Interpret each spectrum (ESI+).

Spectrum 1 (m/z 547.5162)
95.0865 491 [C7H11+] | 97.1024 210 [C7H13+] | 109.1021 313 [C8H13+] | 111.1188 131 | 119.0847 133 [C9H11+] | 121.1025 409 [C9H13+] | 123.1196 157 | 135.1197 561 | 161.1321 195 [C12H17+] | 177.1650 226 [C13H21+] | 179.1402 153 | 189.1654 132 [C14H21+] | 191.1816 175 | 247.2454 194 | 248.2502 132 | 263.2405 255 | 265.2557 553 | 266.2602 205 | 494.0031 140 | 511.4932 194 | 529.4954 1000 [C36H65O2+ (loss of H2O)] | 530.5081 460
Ion C36H67O3+, likely [M+H]+ of C36H66O3; structure open. (p = 0.72). RT = 716 s

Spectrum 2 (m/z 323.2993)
81.0707 266 [C6H9+] | 91.0558 370 [C7H7+] | 93.0711 535 [C7H9+] | 95.0867 1000 [C7H11+] | 97.0655 136 [C6H9O+] | 97.1032 165 | 105.0723 595 | 107.0871 720 [C8H11+] | 109.1025 635 [C8H13+] | 113.0607 164 [C6H9O2+] | 119.0864 434 [C9H11+] | 121.1027 967 [C9H13+] | 123.1176 280 [C9H15+] | 133.1024 424 [C10H13+] | 135.1178 644 [C10H15+] | 147.1189 286 | 149.1348 196 | 161.1342 270 [C12H17+] | 175.1507 131 | 191.1788 151 [C14H23+] | 287.2730 166 [C21H35+ (loss of 2 H2O)] | 323.2968 132 [precursor]
Ion formula probably C21H39O2+. (p = 0.80). RT = 546 s

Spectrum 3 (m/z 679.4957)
97.1022 55 [C7H13+] | 109.0993 83 | 123.1167 87 [C9H15+] | 147.1133 59 | 149.1318 55 | 163.1540 80 | 377.2659 1000 | 378.2668 355 | 379.2654 53 [C26H35O2+] | 399.2523 61 | 401.2673 763 | 402.2714 152 | 551.3349 84 [C32H48NaO6+] | 616.4998 54 | 617.5203 76 | 618.5446 55 | 677.5328 465
Ion formula probably C41H68NaO6+. RT = 971 s

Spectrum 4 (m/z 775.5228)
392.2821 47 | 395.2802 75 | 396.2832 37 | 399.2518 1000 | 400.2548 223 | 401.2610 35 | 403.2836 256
Ion formula probably C46H72NaO8+. (p = 0.60). RT = 675 s

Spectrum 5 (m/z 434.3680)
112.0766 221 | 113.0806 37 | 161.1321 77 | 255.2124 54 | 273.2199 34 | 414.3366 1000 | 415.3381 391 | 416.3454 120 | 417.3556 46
Ion C27H48NO3+, likely [M+H]+ of C27H47NO3; structure open. RT = 216 s

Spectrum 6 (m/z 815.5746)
163.1198 53 | 184.0742 984 | 185.0800 78 | 203.1034 49 [C8H15N2O4+] | 369.1592 57 | 437.2932 75 | 454.2914 57 [C21H45NO7P+] | 468.3575 158 | 737.5186 55 | 812.5407 103 | 813.5386 165 | 815.5707 1000 [precursor]
Ion formula probably C40H84N2O12P+. Another ion of the same compound would help confirm this. (p = 0.53). RT = 791 s

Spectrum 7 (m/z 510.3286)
133.1036 297 [C7H17S+] | 135.1180 380 [C10H15+] | 137.1077 698 | 145.1018 253 [C11H13+] | 147.1198 275 [C8H19S+] | 154.0516 213 | 159.1171 351 [C12H15+] | 161.1344 221 [C9H21S+] | 175.1491 430 [C13H19+] | 177.1277 626 [C12H17O+] | 189.1277 223 [C13H17O+] | 189.1656 297 | 201.1651 1000 | 215.1805 646 | 218.0831 372 | 229.1603 280 | 236.0939 866 | 290.1400 271 | 321.2581 481 [C21H37S+] | 339.2689 472 | 475.3637 278 | 492.3109 574 [C28H46NO4S+ (loss of H2O)]
Ion formula probably C28H48NO5S+. This scan alone may not settle the call. (p = 0.66). RT = 372 s

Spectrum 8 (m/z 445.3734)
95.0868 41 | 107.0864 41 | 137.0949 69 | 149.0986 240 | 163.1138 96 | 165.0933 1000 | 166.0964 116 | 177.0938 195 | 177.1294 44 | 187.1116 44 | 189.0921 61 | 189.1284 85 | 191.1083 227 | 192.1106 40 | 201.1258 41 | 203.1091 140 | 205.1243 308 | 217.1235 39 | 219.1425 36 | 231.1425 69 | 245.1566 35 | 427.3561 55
Ion C29H49O3+, likely [M+H]+ of C29H48O3; structure open. Much of the strong signal is not assigned to this ion. RT = 679 s

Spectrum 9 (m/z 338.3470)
93.0709 466 [C7H9+] | 95.0864 687 [C7H11+] | 97.0658 440 [C6H9O+] | 97.1018 721 [C7H13+] | 100.0768 594 [C5H10NO+] | 107.0867 854 [C8H11+] | 109.1020 338 [C8H13+] | 111.0815 671 [C7H11O+] | 111.1162 246 [C8H15+] | 114.0927 703 [C6H12NO+] | 121.1024 855 [C9H13+] | 125.0974 448 [C8H13O+] | 128.1088 244 | 135.1179 1000 [C10H15+] | 139.1133 461 [C9H15O+] | 149.1334 581 [C11H17+] | 163.1501 248 | 177.1644 232 [C13H21+] | 296.3309 373 [C20H42N+ (loss of C2H2O)] | 303.3056 411 [C22H39+ (loss of H2O + NH3)] | 321.3146 325 [C22H41O+ (loss of NH3)] | 338.3428 593 [precursor]
Ion C22H44NO+, likely [M+H]+ of C22H43NO; structure open. Likely class: Fatty Acyls. (p = 0.98). RT = 822 s

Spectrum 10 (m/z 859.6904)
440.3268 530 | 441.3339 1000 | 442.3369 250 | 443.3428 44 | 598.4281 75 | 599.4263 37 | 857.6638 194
Ion formula probably C54H92NaO6+. (p = 0.88). RT = 698 s.
Possible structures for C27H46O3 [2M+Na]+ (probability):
- 7alpha,25-dihydroxycholesterol, CC(CCCC(C)(C)O)C1CCC2C3C(O)C=C4CC(O)CCC4(C)C3CCC12C, p=30%
- cholest-5-ene-3beta,7alpha,26-triol, CC(CO)CCCC(C)C1CCC2C3C(O)C=C4CC(O)CCC4(C)C3CCC12C, p=14%
- 7alpha,24-dihydroxycholesterol, CC(C)C(O)CCC(C)C1CCC2C3C(O)C=C4CC(O)CCC4(C)C3CCC12C, p=7%
- 24S,25-dihydroxycholesterol, CC(CCC(O)C(C)(C)O)C1CCC2C3CC=C4CC(O)CCC4(C)C3CCC12C, p=4%
- other, p=45%

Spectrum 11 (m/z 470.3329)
85.0298 1000 [C4H5O2+] | 91.0530 268 [C7H7+] | 93.0722 212 | 95.0854 173 [C7H11+] | 98.9857 328 | 105.0715 246 [C8H9+] | 117.0707 177 [C9H9+] | 119.0851 294 [C9H11+] | 131.0865 368 [C10H11+] | 133.1035 229 | 143.0868 180 [C11H11+] | 144.1025 635 [C7H14NO2+] | 145.1025 270 [C11H13+] | 155.0109 466 | 171.1160 354 [C13H15+] | 173.1345 232 | 183.0655 332 [C9H11O4+] | 189.1608 210 | 215.1805 168 [C16H23+] | 235.1742 181 | 411.2522 299 [C26H35O4+ (loss of C3H9N)] | 425.3395 215
The ion is C29H44NO4+. (p = 0.95). RT = 449 s

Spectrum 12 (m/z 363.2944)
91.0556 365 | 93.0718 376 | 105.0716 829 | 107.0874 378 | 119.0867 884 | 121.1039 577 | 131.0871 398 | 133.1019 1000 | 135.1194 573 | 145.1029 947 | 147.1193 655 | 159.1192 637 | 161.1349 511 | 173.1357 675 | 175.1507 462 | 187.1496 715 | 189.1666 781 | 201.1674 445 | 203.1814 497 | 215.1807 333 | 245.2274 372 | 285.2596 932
The ion is C23H39O3+. RT = 600 s

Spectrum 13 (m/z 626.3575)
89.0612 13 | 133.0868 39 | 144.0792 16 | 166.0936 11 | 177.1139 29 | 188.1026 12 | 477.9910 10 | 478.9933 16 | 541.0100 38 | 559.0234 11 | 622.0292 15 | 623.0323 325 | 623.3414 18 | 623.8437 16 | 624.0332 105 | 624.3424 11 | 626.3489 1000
Ion formula probably C30H53NNaO11+. Another ion of the same compound would help confirm this. RT = 172 s

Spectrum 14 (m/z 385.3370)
81.0703 312 [C6H9+] | 93.0709 347 [C7H9+] | 95.0868 1000 [C7H11+] | 97.1023 142 [C7H13+] | 107.0871 199 [C8H11+] | 109.1018 438 [C8H13+] | 111.1187 126 | 121.1029 523 [C9H13+] | 123.1193 231 | 134.9763 111 | 135.1165 262 [C10H15+] | 136.1257 100 | 149.1343 196 | 157.0197 156 | 163.1475 112 [C12H19+] | 173.0103 326 | 175.0046 140 | 187.0322 114 | 279.2678 301 [C19H35O+] | 289.2895 109 [C21H37+ (loss of C2H8O4)] | 297.2802 169 [C19H37O2+ (loss of C4H8O2)] | 369.2096 153
Ion C23H45O4+, likely [M+H]+ of C23H44O4; structure open. (p = 0.79). RT = 710 s

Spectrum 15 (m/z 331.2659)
91.0557 102 [C7H7+] | 117.0708 96 [C9H9+] | 119.0865 1000 [C9H11+] | 120.0887 99 | 149.1356 96 | 164.1490 37 | 191.1845 47 | 203.1799 50 [C15H23+] | 212.2351 209 | 214.2511 95 | 270.1492 36 | 303.8671 45 | 327.1408 33 | 331.2705 52
Ion C20H36NaO2+, likely [M+Na]+ of C20H36O2; structure open. (p = 0.76). RT = 500 s

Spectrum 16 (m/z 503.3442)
133.1042 99 | 145.1040 113 | 149.1315 236 [C11H17+] | 161.0964 88 [C11H13O+] | 161.1349 168 | 163.1474 128 [C12H19+] | 173.1352 146 | 175.1490 165 [C13H19+] | 177.1637 126 [C13H21+] | 187.1494 112 [C14H19+] | 189.1317 129 | 189.1642 269 [C14H21+] | 191.1431 335 [C13H19O+] | 201.1641 108 [C15H21+] | 203.1798 1000 [C15H23+] | 204.1817 124 | 207.1358 112 [C13H19O2+] | 393.3181 108 | 411.3263 163 [C28H43O2+ (loss of C2H4O4)] | 439.3197 104 [C29H43O3+ (loss of CH2O2 + H2O)] | 457.3315 148 [C29H45O4+ (loss of CH2O2)] | 501.3536 110
[M+H]+ of C30H46O6; probably Medicagenic acid, CC1(C)CCC2(C(=O)O)CCC3(C)C(=CCC4C5(C)CC(O)C(O)C(C)(C(=O)O)C5CCC43C)C2C1 or a near isomer. (p = 0.82). RT = 344 s.
Possible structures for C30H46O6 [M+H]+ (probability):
- Medicagenic acid, CC1(C)CCC2(C(=O)O)CCC3(C)C(=CCC4C5(C)CC(O)C(O)C(C)(C(=O)O)C5CCC43C)C2C1, p=38%
- other, p=62%

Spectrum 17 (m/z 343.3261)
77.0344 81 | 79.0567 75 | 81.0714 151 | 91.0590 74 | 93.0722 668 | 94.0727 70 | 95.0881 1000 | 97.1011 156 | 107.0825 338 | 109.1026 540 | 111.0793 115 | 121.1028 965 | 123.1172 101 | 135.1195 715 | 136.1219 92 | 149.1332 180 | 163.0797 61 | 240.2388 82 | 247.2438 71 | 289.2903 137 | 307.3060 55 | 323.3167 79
Ion C21H43O3+, likely [M+H]+ of C21H42O3; structure open. Much of the strong signal is not assigned to this ion. RT = 616 s

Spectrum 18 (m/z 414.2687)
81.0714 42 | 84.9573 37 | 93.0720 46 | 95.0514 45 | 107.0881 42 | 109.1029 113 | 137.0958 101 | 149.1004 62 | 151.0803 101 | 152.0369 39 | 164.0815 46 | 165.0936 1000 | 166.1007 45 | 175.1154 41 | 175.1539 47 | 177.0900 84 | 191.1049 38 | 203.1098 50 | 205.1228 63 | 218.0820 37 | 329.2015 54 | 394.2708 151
Ion formula probably C25H36NO4+. This scan alone may not settle the call. Much of the strong signal is not assigned to this ion. RT = 580 s

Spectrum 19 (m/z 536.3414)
104.1088 111 [C5H14NO+] | 119.0866 35 | 184.0745 1000 | 202.1138 39 | 258.1115 37 | 325.2106 33 | 351.3052 36 | 518.3253 51 [C26H49NO7P+ (loss of H2O)] | 520.3323 40 | 533.3433 37 | 534.3630 59
Tentatively the lipid LPC 18:2;O (C26H50NO8P, [M+H]+). (p = 0.90). RT = 310 s

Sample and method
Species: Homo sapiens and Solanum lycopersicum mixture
Acquired on: maXis
Extract: 70/30 methanol/water, SPE Oasis HLB
Material: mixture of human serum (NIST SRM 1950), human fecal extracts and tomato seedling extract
Serum percent: 25
Data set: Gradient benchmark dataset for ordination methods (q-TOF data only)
